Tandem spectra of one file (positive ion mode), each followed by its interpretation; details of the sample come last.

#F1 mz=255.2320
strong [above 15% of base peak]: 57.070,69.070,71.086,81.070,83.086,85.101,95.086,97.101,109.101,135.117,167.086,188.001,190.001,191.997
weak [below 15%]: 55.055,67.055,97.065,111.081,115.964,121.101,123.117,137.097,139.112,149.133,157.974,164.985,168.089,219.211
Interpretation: Ion formula C16H31O2+; adduct and structure open. Retention 6.5 min.
Peak assignments: m/z 55.055 C4H7+; m/z 57.070 C4H9+ (loss of C12H22O2); m/z 67.055 C5H7+ (loss of C11H24O2); m/z 69.070 C5H9+ (loss of C11H22O2); m/z 71.086 C5H11+ (loss of C11H20O2); m/z 81.070 C6H9+ (loss of C10H22O2); m/z 83.086 C6H11+ (loss of C10H20O2); m/z 85.101 C6H13+ (loss of C10H18O2); m/z 95.086 C7H11+ (loss of C9H20O2); m/z 97.065 C6H9O+ (loss of C10H22O); m/z 97.101 C7H13+ (loss of C9H18O2); m/z 109.101 C8H13+ (loss of C8H18O2); m/z 111.081 C7H11O+ (loss of C9H20O); m/z 121.101 C9H13+ (loss of C7H18O2); m/z 123.117 C9H15+ (loss of C7H16O2); m/z 135.117 C10H15+ (loss of C6H16O2); m/z 137.097 C9H13O+ (loss of C7H18O); m/z 139.112 C9H15O+ (loss of C7H16O); m/z 219.211 C16H27+ (loss of 2 H2O)

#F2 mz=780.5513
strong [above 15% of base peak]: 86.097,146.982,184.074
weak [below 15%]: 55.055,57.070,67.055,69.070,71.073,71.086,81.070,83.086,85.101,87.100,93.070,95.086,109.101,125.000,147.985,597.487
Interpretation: Ion formula probably C44H79NO8P+. Retention 6.6 min.
Peak assignments: m/z 57.070 C4H9+; m/z 67.055 C5H7+; m/z 71.086 C5H11+; m/z 81.070 C6H9+; m/z 86.097 C5H12N+; m/z 95.086 C7H11+; m/z 109.101 C8H13+; m/z 184.074 C5H15NO4P+

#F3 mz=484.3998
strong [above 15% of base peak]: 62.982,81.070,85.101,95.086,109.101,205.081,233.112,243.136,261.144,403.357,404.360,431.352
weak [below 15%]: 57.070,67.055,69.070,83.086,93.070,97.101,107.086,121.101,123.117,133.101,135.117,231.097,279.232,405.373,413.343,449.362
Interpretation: Likely formula C28H50O5 ([M+NH4]+, ion C28H54NO5+). A better scan would help confirm this. Retention 6.6 min.
Peak assignments: m/z 57.070 C4H9+; m/z 67.055 C5H7+; m/z 69.070 C5H9+; m/z 81.070 C6H9+; m/z 83.086 C6H11+; m/z 85.101 C6H13+; m/z 93.070 C7H9+; m/z 95.086 C7H11+; m/z 97.101 C7H13+; m/z 107.086 C8H11+; m/z 109.101 C8H13+; m/z 121.101 C9H13+; m/z 123.117 C9H15+; m/z 133.101 C10H13+; m/z 135.117 C10H15+; m/z 279.232 C18H31O2+; m/z 403.357 C27H47O2+ (loss of CH7NO3); m/z 405.373 C27H49O2+ (loss of CH5NO3); m/z 413.343 C28H45O2+ (loss of H9NO3); m/z 431.352 C28H47O3+ (loss of 2 H2O + NH3); m/z 449.362 C28H49O4+ (loss of H2O + NH3)

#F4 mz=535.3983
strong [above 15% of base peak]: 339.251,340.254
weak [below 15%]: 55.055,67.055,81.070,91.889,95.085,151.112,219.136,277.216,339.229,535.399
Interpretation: Ion formula probably C30H56NaO6+. This ion alone may not settle the call. Retention 6.6 min.
Peak assignments: m/z 81.070 C6H9+; m/z 339.251 C18H36NaO4+ (loss of C12H20O2); m/z 535.399 precursor

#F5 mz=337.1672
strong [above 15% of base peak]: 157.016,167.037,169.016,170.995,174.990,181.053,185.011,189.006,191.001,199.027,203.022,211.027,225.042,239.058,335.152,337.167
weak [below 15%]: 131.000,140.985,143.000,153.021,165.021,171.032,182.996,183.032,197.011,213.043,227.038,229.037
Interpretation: Likely metal adduct ion. Retention 6.6 min.

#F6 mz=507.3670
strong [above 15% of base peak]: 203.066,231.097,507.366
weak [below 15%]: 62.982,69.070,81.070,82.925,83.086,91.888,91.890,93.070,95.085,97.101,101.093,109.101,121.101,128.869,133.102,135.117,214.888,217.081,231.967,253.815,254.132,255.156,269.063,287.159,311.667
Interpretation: By mass alone: 135.117 C10H15+, 133.102 C10H13+, 121.101 C9H13+, 109.101 C8H13+, 97.101 C7H13+, 95.085 C7H11+, 93.070 C7H9+, 83.086 C6H11+, 81.070 C6H9+, 69.070 C5H9+. Retention 6.6 min.

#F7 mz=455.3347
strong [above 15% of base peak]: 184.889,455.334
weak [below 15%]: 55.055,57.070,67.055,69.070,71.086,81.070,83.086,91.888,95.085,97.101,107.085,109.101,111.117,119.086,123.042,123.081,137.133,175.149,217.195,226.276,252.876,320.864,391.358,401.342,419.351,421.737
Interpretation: Ion formula probably C24H48NaO6+. A better scan would help confirm this. Retention 6.7 min.
Peak assignments: m/z 55.055 C4H7+; m/z 57.070 C4H9+; m/z 67.055 C5H7+; m/z 69.070 C5H9+; m/z 71.086 C5H11+; m/z 81.070 C6H9+; m/z 83.086 C6H11+; m/z 95.085 C7H11+; m/z 97.101 C7H13+; m/z 107.085 C8H11+; m/z 109.101 C8H13+; m/z 111.117 C8H15+; m/z 119.086 C9H11+; m/z 123.042 C5H8NaO2+; m/z 123.081 C8H11O+; m/z 137.133 C10H17+; m/z 175.149 C13H19+; m/z 217.195 C16H25+; m/z 455.334 precursor

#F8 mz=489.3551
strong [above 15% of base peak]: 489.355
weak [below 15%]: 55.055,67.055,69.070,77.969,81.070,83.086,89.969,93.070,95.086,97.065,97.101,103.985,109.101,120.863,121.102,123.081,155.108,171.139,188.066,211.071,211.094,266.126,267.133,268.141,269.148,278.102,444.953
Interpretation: Ion formula probably C28H50NaO5+. This ion alone may not settle the call. Retention 6.6 min.
Peak assignments: m/z 55.055 C4H7+; m/z 67.055 C5H7+; m/z 69.070 C5H9+; m/z 81.070 C6H9+; m/z 83.086 C6H11+; m/z 93.070 C7H9+; m/z 95.086 C7H11+; m/z 97.065 C6H9O+; m/z 97.101 C7H13+; m/z 109.101 C8H13+; m/z 121.102 C9H13+; m/z 123.081 C8H11O+; m/z 155.108 C9H15O2+; m/z 171.139 C10H19O2+; m/z 211.094 C9H16NaO4+; m/z 489.355 precursor

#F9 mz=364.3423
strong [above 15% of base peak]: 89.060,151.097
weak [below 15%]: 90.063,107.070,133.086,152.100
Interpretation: [M+NH4]+ of C20H42O4; a weak lead is 2-[2-(2-tetradecoxyethoxy)ethoxy]ethanol, CCCCCCCCCCCCCCOCCOCCOCCO or something close to it. Retention 6.6 min.
Peak assignments: m/z 151.097 C6H15O4+
Candidates for C20H42O4 [M+NH4]+, with the chance of each: 59% 2-[2-(2-tetradecoxyethoxy)ethoxy]ethanol, CCCCCCCCCCCCCCOCCOCCOCCO; 41% not listed

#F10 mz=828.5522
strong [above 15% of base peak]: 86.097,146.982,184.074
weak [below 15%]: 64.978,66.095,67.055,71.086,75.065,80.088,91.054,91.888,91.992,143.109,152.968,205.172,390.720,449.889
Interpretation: Ion formula probably C46H80NNaO8P+. Class: Glycerophospholipids. Retention 6.5 min.
Peak assignments: m/z 67.055 C5H7+; m/z 71.086 C5H11+; m/z 86.097 C5H12N+; m/z 91.054 C7H7+; m/z 146.982 C2H5NaO4P+

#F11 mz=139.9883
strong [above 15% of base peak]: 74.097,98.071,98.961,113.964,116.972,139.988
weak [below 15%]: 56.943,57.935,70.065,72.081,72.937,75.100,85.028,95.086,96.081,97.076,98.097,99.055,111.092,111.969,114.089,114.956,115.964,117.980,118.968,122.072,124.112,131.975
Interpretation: Likely inorganic or metal-containing ion. A better scan would help confirm this. Retention 6.5 min.

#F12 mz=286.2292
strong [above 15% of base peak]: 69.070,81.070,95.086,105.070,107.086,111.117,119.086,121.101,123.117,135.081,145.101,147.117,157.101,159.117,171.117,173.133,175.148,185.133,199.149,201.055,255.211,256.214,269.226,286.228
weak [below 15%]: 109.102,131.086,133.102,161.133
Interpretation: By mass alone: 173.133 C13H17+, 171.117 C13H15+, 161.133 C12H17+, 159.117 C12H15+, 157.101 C12H13+, 147.117 C11H15+, 145.101 C11H13+, 133.102 C10H13+, 131.086 C10H11+, 123.117 C9H15+, 121.101 C9H13+, 119.086 C9H11+, 111.117 C8H15+, 109.102 C8H13+, 107.086 C8H11+, 105.070 C8H9+, 95.086 C7H11+, 81.070 C6H9+, 69.070 C5H9+. Retention 6.5 min.

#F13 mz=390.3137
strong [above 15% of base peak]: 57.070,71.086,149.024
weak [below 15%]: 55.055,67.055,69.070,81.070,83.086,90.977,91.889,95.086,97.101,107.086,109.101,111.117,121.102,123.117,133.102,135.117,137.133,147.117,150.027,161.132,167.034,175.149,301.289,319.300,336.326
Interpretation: Tentative formulas, best first: C21H45NO3P+ (score 0.39, explains 87%). By mass alone: 121.102 C9H13+, 109.101 C8H13+, 97.101 C7H13+, 95.086 C7H11+, 83.086 C6H11+, 81.070 C6H9+, 71.086 C5H11+, 69.070 C5H9+, 67.055 C5H7+, 57.070 C4H9+. Retention 6.5 min.

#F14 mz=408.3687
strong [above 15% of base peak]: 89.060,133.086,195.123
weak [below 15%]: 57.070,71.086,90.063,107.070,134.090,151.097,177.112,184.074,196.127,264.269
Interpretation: [M+NH4]+ of C22H46O5; a weak lead is 2-[2-[2-(2-tetradecoxyethoxy)ethoxy]ethoxy]ethanol, CCCCCCCCCCCCCCOCCOCCOCCOCCO or something close to it. Retention 6.6 min.
Peak assignments: m/z 107.070 C4H11O3+; m/z 151.097 C6H15O4+; m/z 195.123 C8H19O5+
Candidates for C22H46O5 [M+NH4]+, with the chance of each: 64% 2-[2-[2-(2-tetradecoxyethoxy)ethoxy]ethoxy]ethanol, CCCCCCCCCCCCCCOCCOCCOCCOCCO; 36% not listed

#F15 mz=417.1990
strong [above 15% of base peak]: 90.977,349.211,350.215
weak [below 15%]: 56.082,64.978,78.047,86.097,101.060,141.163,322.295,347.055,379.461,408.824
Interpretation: By mass alone: 101.060 C5H9O2+, 86.097 C5H12N+. Retention 6.6 min.

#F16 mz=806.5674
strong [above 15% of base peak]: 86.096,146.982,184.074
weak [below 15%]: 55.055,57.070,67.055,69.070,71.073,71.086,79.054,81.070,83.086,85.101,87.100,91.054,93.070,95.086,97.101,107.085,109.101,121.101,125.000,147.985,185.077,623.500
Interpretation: Ion formula probably C46H81NO8P+. Retention 6.6 min.
Peak assignments: m/z 57.070 C4H9+; m/z 67.055 C5H7+; m/z 69.070 C5H9+; m/z 81.070 C6H9+; m/z 83.086 C6H11+; m/z 86.096 C5H12N+; m/z 93.070 C7H9+; m/z 95.086 C7H11+; m/z 109.101 C8H13+; m/z 125.000 C2H6O4P+; m/z 184.074 C5H15NO4P+

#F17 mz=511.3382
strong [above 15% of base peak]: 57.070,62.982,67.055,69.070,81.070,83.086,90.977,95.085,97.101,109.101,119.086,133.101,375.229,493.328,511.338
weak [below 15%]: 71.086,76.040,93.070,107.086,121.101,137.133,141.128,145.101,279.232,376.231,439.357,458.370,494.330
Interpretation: Tentative formulas, best first: C27H47N2O7+ (score 0.67, explains 75%). If right, neutral C27H46N2O7, [M+H]+. If C27H47N2O7+: peaks explained: 493.328 C27H45N2O6+, 279.232 C18H31O2+, 145.101 C11H13+, 141.128 C9H17O+, 137.133 C10H17+, 133.101 C10H13+, 121.101 C9H13+, 119.086 C9H11+, 109.101 C8H13+, 107.086 C8H11+, 97.101 C7H13+, 95.085 C7H11+, 93.070 C7H9+, 83.086 C6H11+, 81.070 C6H9+, 76.040 C2H6NO2+, 71.086 C5H11+, 69.070 C5H9+, 67.055 C5H7+, 57.070 C4H9+. Losses from the precursor: H2O to 493.328. Retention 6.6 min.

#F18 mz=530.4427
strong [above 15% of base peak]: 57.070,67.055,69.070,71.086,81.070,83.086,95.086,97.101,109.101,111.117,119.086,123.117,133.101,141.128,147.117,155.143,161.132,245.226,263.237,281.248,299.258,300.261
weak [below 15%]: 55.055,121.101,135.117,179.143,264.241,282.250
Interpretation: Likely formula C30H56O6 ([M+NH4]+, ion C30H60NO6+). A better scan would help confirm this. Retention 6.6 min.
Peak assignments: m/z 55.055 C4H7+; m/z 57.070 C4H9+; m/z 67.055 C5H7+; m/z 69.070 C5H9+; m/z 71.086 C5H11+; m/z 81.070 C6H9+; m/z 83.086 C6H11+; m/z 95.086 C7H11+; m/z 97.101 C7H13+; m/z 109.101 C8H13+; m/z 111.117 C8H15+; m/z 119.086 C9H11+; m/z 121.101 C9H13+; m/z 123.117 C9H15+; m/z 133.101 C10H13+; m/z 135.117 C10H15+; m/z 141.128 C9H17O+; m/z 147.117 C11H15+; m/z 155.143 C10H19O+; m/z 161.132 C12H17+; m/z 179.143 C12H19O+; m/z 245.226 C18H29+; m/z 263.237 C18H31O+; m/z 281.248 C18H33O2+; m/z 299.258 C18H35O3+

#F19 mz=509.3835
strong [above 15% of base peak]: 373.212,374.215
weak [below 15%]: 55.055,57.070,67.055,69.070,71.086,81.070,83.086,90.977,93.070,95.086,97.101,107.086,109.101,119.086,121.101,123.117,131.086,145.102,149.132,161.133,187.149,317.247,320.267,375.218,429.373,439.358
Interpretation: By mass alone: 95.086 C7H11+, 81.070 C6H9+. Retention 6.5 min.

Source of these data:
Sample origin: Homo sapiens
Instrument: Q Exactive
Study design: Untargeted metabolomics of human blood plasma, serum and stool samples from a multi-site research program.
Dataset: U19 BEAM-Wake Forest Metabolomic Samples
